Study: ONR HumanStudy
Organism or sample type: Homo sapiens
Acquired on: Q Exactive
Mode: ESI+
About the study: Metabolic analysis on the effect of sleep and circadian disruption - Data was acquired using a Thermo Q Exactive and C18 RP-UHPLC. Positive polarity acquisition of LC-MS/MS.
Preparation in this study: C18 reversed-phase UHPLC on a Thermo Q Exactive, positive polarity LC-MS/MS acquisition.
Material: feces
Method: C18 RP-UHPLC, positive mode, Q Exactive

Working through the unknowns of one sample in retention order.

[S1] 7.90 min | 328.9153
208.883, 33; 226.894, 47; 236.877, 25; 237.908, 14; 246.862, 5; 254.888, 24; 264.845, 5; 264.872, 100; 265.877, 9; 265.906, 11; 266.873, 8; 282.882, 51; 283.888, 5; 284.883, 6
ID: Reads as inorganic or metal-containing ion.

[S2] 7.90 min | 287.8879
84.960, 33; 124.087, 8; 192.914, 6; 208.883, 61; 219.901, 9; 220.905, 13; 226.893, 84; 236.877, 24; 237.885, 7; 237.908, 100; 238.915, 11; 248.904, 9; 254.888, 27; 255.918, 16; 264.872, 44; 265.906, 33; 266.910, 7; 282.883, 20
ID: Reads as inorganic or metal-containing ion.

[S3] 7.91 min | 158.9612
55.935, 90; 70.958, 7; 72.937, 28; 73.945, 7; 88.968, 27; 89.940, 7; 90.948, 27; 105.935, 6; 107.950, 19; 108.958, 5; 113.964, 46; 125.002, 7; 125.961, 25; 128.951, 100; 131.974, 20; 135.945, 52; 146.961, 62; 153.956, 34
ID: Reads as inorganic or metal-containing ion.

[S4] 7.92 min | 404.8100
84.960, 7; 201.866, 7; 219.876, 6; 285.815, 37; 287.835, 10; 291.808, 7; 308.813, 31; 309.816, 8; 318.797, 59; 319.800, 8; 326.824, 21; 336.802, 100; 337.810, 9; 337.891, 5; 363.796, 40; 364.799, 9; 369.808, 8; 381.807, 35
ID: Reads as inorganic or metal-containing ion.

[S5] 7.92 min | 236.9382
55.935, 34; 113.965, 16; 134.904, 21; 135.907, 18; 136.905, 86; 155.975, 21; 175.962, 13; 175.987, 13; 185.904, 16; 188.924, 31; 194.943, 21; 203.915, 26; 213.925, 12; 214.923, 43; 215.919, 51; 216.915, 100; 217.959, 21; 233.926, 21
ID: Reads as inorganic or metal-containing ion.

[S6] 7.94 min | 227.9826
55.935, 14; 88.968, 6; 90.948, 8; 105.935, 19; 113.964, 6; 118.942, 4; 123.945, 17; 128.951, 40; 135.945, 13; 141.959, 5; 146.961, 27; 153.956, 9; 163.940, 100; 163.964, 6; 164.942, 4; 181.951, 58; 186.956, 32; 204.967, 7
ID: Reads as inorganic or metal-containing ion.

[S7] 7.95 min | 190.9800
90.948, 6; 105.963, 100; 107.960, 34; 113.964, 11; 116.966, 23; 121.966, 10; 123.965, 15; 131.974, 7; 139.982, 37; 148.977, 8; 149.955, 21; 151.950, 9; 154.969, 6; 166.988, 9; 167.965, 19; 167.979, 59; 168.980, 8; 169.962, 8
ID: Reads as inorganic or metal-containing ion.

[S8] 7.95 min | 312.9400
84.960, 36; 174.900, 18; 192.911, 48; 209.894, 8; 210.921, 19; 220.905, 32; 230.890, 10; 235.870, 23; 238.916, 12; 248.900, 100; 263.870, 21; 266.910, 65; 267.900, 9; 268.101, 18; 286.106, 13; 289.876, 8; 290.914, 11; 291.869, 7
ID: Reads as inorganic or metal-containing ion.

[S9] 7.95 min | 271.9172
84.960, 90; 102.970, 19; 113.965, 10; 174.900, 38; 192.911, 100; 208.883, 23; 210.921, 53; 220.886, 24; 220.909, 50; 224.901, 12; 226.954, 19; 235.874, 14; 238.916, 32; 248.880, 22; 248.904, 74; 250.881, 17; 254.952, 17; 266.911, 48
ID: Reads as inorganic or metal-containing ion.

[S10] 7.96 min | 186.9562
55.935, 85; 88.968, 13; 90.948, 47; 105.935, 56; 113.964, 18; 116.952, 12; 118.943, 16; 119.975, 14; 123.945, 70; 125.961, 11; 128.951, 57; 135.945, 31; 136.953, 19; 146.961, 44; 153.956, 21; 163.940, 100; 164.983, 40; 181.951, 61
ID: Reads as inorganic or metal-containing ion.

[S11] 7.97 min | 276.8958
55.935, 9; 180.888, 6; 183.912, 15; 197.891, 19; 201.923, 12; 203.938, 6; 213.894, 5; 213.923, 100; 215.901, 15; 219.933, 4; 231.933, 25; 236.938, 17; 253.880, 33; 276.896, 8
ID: Reads as inorganic or metal-containing ion.

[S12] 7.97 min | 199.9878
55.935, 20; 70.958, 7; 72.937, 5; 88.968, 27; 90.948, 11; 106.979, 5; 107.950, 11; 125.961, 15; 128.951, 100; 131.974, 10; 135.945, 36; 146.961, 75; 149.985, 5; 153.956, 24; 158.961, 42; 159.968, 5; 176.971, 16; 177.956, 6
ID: Reads as inorganic or metal-containing ion.

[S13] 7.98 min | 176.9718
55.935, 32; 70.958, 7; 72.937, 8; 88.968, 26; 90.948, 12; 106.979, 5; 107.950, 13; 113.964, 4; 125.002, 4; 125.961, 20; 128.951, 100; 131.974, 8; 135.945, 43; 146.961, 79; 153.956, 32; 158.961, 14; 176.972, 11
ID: Reads as inorganic or metal-containing ion.

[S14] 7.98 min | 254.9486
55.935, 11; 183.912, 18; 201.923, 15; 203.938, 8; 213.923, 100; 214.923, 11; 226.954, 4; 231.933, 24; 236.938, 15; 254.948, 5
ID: Reads as inorganic or metal-containing ion.

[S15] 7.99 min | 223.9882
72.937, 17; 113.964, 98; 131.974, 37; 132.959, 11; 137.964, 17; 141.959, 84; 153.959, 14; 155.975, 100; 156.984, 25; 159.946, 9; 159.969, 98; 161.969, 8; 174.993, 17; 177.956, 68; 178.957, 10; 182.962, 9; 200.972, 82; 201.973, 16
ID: Reads as inorganic or metal-containing ion.

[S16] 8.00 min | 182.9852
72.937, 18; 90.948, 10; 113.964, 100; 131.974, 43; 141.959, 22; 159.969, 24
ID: Reads as inorganic or metal-containing ion.

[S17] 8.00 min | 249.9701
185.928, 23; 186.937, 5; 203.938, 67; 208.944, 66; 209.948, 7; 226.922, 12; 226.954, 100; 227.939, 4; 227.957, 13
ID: Reads as inorganic or metal-containing ion.

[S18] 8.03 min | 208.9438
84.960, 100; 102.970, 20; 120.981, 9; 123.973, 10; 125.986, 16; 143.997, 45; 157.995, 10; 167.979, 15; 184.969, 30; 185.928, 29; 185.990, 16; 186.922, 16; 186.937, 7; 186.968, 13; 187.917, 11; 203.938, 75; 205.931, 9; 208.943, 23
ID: Reads as inorganic or metal-containing ion.

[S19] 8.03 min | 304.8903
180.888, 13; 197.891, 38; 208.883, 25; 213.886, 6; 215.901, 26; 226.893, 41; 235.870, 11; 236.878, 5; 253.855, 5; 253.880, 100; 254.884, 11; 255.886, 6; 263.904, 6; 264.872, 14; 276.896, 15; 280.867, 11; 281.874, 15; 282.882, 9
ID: Reads as inorganic or metal-containing ion.

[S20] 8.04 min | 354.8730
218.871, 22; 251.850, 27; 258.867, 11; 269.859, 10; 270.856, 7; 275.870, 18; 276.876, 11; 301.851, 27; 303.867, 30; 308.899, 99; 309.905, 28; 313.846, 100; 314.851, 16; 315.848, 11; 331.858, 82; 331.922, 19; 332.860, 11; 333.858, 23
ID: Reads as inorganic or metal-containing ion.

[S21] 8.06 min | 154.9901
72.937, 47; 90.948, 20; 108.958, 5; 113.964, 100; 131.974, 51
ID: Reads as inorganic or metal-containing ion.

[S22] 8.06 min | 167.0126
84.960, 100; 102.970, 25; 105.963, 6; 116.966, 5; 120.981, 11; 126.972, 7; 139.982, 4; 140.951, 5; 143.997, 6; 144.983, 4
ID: Reads as inorganic or metal-containing ion.

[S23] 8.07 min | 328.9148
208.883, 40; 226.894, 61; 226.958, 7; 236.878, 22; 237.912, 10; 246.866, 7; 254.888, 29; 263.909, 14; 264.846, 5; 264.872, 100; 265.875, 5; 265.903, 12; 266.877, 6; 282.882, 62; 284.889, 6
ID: Reads as inorganic or metal-containing ion.

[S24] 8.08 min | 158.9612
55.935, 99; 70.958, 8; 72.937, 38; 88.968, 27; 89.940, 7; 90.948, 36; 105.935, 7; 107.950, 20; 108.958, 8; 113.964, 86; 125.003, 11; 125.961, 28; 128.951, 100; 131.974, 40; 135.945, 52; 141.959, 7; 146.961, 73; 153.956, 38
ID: Reads as inorganic or metal-containing ion.

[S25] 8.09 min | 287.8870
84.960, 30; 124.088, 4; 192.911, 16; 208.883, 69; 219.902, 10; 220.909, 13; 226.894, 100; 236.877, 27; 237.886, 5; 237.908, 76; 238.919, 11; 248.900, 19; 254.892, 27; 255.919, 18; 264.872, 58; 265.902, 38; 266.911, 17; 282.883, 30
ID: Reads as inorganic or metal-containing ion.
